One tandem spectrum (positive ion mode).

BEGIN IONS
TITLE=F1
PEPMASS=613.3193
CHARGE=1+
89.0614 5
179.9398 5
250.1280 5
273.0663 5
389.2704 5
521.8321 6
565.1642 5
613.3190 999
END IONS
Tentative composition C26H54KO13+. This ion alone may not settle the call. Retention 3.1 min.

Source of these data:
Source: Homo sapiens
Instrument: Q Exactive
Preparation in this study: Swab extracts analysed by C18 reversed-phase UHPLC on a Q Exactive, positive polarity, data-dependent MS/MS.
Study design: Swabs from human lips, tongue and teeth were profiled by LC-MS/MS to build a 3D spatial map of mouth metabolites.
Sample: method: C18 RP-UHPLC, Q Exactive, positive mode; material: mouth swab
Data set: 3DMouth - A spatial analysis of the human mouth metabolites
